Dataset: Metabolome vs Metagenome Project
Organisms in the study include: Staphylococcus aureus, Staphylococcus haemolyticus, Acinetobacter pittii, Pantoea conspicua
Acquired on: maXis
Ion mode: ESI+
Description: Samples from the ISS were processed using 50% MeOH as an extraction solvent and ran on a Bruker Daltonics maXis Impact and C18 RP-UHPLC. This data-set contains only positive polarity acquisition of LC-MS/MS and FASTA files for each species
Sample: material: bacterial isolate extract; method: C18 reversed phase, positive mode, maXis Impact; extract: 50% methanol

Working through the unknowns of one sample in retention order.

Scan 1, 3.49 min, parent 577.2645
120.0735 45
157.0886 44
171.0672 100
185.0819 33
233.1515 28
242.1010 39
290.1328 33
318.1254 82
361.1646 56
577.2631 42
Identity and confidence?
No annotation.

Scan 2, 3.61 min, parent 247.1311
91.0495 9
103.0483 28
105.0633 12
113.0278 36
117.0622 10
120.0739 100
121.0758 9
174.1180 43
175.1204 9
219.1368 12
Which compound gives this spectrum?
Precursor loses CO to 219.1368.

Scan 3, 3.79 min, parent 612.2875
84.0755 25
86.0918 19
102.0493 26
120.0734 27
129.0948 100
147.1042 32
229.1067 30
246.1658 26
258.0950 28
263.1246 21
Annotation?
Candidate ion formulas, none certain: C34H41F3N3O2S+, score 0.21.

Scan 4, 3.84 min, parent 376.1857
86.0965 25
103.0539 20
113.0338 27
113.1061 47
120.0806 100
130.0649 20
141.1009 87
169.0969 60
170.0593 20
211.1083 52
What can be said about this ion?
Low-mass fragments fit 130.0649 C9H8N+, 120.0806 C8H10N+, 113.0338 C4H5N2O2+, 103.0539 C8H7+, 86.0965 C5H12N+. Often a marker: 130.0649 (indole methylene), 120.0806 (phenylalanine immonium), 86.0965 (leucine or isoleucine immonium); isomers are possible.

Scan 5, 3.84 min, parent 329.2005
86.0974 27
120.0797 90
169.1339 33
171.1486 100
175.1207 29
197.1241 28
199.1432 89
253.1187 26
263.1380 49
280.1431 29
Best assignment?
Low-mass fragments fit 169.1339 C9H17N2O+.

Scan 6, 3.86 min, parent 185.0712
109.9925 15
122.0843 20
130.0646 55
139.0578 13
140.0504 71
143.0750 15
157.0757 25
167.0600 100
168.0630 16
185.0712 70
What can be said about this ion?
Precursor loses H2O to 167.0600, CO to 157.0757, CH3NO to 140.0504. C11H9N2O+; most likely C11H8N2O as [M+H]+. No structure assigned.

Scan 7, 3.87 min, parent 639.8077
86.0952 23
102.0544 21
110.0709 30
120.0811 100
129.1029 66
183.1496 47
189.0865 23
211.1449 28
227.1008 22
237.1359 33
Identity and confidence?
Low-mass fragments fit 129.1029 C6H13N2O+, 120.0811 C8H10N+, 110.0709 C5H8N3+, 102.0544 C4H8NO2+. Often a marker: 120.0811 (phenylalanine immonium), 110.0709 (histidine immonium); isomers are possible.

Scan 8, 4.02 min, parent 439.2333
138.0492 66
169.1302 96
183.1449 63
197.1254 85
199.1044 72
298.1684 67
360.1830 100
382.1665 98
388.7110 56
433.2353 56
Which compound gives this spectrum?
Unassigned.
